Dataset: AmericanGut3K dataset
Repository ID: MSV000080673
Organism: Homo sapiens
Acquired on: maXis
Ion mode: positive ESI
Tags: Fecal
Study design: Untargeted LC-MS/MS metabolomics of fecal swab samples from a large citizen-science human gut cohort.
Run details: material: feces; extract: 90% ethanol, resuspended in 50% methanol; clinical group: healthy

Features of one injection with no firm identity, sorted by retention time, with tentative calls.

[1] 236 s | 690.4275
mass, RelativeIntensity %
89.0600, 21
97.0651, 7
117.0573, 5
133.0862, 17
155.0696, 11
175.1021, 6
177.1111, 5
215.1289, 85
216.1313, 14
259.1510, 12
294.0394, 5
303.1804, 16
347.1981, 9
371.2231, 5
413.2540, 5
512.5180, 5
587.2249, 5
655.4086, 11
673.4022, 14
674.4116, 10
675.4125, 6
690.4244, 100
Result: Ion formula C31H64NO15+; adduct and structure open. A better scan would help confirm this.

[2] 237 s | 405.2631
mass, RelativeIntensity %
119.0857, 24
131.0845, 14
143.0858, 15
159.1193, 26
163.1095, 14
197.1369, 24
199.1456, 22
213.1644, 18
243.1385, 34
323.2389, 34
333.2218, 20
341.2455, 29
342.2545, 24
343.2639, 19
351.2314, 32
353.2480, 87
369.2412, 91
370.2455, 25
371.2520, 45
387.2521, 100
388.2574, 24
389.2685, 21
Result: Ion formula C24H37O5+; adduct and structure open.

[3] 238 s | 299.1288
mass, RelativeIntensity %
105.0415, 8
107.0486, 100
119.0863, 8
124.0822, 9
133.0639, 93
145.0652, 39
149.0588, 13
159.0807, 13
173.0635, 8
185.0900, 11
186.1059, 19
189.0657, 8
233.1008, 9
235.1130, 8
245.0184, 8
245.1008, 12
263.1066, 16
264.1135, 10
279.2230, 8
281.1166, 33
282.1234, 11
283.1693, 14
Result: Likely Enterolactone, O=C1OCC(Cc2cccc(O)c2)C1Cc1cccc(O)c1 or a close isomer (C18H18O4, [M+H]+).
Peak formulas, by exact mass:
- 107.0486 = C7H7O+
- 119.0863 = C9H11+
- 133.0639 = C9H9O+
- 145.0652 = C10H9O+
- 149.0588 = C9H9O2+
- 159.0807 = C11H11O+
- 263.1066 = C18H15O2+ (2 H2O lost)
- 264.1135 = C18H16O2+•
- 281.1166 = C18H17O3+ (H2O lost)
Ranked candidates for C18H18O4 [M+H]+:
- Enterolactone, O=C1OCC(Cc2cccc(O)c2)C1Cc1cccc(O)c1, p=35%
- 3,4-bis[(4-hydroxyphenyl)methyl]oxolan-2-one, O=C1OCC(Cc2ccc(O)cc2)C1Cc1ccc(O)cc1, p=4%
- something else, p=61%

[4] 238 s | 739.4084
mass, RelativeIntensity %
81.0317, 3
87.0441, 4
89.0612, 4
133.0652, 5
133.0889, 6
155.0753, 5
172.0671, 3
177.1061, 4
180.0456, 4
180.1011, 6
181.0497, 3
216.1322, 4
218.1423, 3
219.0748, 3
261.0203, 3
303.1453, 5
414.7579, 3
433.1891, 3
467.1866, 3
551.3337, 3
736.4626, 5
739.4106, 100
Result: Ion formula C33H64NaO16+; adduct and structure open. This ion alone may not settle the call.

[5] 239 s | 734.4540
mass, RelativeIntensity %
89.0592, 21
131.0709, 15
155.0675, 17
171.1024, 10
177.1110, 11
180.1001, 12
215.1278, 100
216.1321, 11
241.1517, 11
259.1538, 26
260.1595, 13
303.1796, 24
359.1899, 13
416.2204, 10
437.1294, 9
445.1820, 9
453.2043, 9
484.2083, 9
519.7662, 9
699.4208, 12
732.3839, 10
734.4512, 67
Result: C33H68NO16+; most likely C33H64O16 as [M+NH4]+. No structure assigned. A better scan would help confirm this.
Peak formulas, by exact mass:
- 89.0592 = C4H9O2+
- 131.0709 = C6H11O3+
- 171.1024 = C9H15O3+
- 215.1278 = C11H19O4+
- 259.1538 = C13H23O5+
- 303.1796 = C15H27O6+
- 359.1899 = C14H31O10+
- 734.4512 = C33H68NO16+ precursor
Ranked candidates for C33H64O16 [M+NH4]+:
- O=C(O)CCCCCCCC(=O)OCCOCCOCCOCCOCCOCCOCCOCCOCCOCCOCCOCCO (in silico), p=16%
- something else, p=84%

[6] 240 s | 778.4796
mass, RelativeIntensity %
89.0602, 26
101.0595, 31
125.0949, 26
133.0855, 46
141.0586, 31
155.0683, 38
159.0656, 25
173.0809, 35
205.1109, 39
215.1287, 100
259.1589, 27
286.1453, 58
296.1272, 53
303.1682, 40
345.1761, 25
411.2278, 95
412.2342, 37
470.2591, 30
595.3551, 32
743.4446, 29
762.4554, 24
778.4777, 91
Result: Ion formula C35H72NO17+; adduct and structure open. A better scan would help confirm this.

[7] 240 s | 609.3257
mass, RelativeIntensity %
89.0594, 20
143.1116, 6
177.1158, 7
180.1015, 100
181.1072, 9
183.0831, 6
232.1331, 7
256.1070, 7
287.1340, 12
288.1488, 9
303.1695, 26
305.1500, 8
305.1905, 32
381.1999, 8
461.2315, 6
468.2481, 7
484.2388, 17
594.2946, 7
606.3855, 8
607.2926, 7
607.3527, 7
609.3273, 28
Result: Tentative composition C27H54KO12+. This ion alone may not settle the call.

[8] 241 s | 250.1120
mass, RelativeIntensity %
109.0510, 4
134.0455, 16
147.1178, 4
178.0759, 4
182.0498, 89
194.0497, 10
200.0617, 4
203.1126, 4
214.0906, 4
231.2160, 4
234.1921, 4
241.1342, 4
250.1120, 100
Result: C11H16N5S+; most likely C11H15N5S as [M+H]+. No structure assigned. A better scan would help confirm this.
Peak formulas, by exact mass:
- 109.0510 = C4H5N4+
- 134.0455 = C5H4N5+
- 182.0498 = C6H8N5S+ (C5H8 lost)
- 194.0497 = C7H8N5S+ (C4H8 lost)
- 250.1120 = C11H16N5S+ precursor
Ranked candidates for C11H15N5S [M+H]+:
- N-(3-methylbut-2-enyl)-2-methylsulfanyl-7H-purin-6-amine, CSc1nc(NCC=C(C)C)c2[nH]cnc2n1, p=17%
- something else, p=83%

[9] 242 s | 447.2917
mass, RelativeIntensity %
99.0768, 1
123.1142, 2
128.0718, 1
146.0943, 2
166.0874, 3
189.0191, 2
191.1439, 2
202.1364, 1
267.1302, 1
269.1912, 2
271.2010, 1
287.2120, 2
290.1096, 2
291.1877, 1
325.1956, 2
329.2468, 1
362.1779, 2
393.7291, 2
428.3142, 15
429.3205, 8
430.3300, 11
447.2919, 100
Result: No confident formula. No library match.

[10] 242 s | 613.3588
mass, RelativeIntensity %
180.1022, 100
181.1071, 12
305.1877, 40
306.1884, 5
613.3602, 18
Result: Tentative composition C33H49N4O7+.
Peak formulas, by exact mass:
- 180.1022 = C10H14NO2+
- 305.1877 = C20H23N3+•
- 613.3602 = C33H49N4O7+ precursor

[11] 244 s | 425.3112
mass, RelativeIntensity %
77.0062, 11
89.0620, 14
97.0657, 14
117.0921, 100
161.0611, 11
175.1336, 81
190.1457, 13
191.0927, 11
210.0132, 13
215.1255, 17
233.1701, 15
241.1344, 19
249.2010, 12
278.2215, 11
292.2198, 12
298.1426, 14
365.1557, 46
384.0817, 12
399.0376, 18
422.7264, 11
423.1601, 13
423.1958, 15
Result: Tentative composition C21H45O8+.

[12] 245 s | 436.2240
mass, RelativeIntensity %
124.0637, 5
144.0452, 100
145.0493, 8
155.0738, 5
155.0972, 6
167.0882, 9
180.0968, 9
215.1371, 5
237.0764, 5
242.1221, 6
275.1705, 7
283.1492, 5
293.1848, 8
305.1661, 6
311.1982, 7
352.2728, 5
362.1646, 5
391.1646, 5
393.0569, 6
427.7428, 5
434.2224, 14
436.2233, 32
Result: C25H30N3O4+; most likely C25H29N3O4 as [M+H]+. No structure assigned.
Peak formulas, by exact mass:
- 144.0452 = C9H6NO+
- 283.1492 = C22H19+
- 293.1848 = C16H25N2O3+
- 305.1661 = C20H21N2O+
- 391.1646 = C23H23N2O4+ (C2H7N lost)
- 436.2233 = C25H30N3O4+ precursor

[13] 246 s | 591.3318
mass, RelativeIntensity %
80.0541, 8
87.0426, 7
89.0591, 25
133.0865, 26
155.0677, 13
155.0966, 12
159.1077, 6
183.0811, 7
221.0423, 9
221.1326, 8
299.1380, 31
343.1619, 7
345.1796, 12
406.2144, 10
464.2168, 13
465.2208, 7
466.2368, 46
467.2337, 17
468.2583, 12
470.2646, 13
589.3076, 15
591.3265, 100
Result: Tentative composition C29H52O10P+. A better scan would help confirm this.

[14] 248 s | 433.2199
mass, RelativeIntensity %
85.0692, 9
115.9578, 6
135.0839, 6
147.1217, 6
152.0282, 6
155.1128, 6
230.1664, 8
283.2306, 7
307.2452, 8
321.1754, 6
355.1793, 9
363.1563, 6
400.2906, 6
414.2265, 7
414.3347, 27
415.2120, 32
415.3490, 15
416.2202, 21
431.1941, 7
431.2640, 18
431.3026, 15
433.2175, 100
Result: Tentative composition C22H34NaO7+.

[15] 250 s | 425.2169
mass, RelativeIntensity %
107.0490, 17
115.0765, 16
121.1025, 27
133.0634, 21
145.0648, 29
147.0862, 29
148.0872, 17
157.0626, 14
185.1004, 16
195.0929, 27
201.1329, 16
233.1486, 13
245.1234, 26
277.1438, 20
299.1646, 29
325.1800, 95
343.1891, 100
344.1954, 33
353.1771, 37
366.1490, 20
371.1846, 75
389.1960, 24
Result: Tentative composition C22H33O8+.

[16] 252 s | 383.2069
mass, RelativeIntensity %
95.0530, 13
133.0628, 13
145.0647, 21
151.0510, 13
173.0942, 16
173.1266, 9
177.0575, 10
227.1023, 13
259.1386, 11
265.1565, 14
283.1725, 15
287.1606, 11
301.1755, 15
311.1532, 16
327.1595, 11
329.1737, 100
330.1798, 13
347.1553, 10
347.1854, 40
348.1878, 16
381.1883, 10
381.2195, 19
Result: C20H31O7+; most likely C20H30O7 as [M+H]+. No structure assigned.

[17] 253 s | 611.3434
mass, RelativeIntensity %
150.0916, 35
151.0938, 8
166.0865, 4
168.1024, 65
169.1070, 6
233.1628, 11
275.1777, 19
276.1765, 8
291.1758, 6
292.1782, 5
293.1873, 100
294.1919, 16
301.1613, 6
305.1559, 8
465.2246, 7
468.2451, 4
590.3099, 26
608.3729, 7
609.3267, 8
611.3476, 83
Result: C33H47N4O7+; most likely C33H46N4O7 as [M+H]+. No structure assigned. A better scan would help confirm this.
Peak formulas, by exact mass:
- 150.0916 = C9H12NO+
- 166.0865 = C9H12NO2+
- 168.1024 = C9H14NO2+
- 293.1873 = C16H25N2O3+
- 611.3476 = C33H47N4O7+ precursor

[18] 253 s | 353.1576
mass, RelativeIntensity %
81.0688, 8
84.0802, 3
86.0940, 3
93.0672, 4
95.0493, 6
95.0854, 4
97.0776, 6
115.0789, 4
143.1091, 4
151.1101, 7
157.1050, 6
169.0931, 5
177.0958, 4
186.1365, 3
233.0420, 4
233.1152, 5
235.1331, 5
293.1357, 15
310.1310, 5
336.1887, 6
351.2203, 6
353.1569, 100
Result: Precursor loses C2H4O2 to 293.1357. Fragments with one fitting formula: 95.0854 C7H11+, 95.0493 C6H7O+, 84.0802 C5H10N+. Possible markers: 84.0802 (lysine or pipecolate immonium). No confident formula. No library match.

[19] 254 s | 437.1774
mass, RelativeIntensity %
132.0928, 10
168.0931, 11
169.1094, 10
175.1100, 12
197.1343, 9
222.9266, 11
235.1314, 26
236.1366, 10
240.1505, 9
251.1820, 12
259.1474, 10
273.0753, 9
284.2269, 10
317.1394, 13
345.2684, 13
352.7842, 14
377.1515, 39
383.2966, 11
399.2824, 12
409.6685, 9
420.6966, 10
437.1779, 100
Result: Tentative composition C20H30NaO9+. A better scan would help confirm this.

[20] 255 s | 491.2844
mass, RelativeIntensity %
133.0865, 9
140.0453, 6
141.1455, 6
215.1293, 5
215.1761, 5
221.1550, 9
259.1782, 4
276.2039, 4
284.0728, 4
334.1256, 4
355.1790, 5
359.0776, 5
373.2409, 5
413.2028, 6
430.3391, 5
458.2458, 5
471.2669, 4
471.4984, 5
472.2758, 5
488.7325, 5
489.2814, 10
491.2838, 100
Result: Ion formula C22H44NaO10+; adduct and structure open. This ion alone may not settle the call.

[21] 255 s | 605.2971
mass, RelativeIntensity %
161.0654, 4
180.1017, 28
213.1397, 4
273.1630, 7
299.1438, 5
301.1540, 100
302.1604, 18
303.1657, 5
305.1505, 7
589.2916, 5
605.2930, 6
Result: C33H41N4O7+; most likely C33H40N4O7 as [M+H]+. No structure assigned.
Peak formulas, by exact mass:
- 180.1017 = C10H14NO2+
- 213.1397 = C14H17N2+
- 273.1630 = C21H21+
- 299.1438 = C22H19O+
- 301.1540 = C17H21N2O3+
- 302.1604 = C14H24NO6+
- 305.1505 = C16H21N2O4+
- 605.2930 = C33H41N4O7+ precursor

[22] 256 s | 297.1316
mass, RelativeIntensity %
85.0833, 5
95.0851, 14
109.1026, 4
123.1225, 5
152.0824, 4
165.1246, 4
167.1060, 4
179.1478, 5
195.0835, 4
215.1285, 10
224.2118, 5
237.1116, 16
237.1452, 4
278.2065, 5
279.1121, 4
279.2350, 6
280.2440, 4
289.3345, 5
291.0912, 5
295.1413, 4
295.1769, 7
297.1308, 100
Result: Tentative composition C13H22NaO6+.
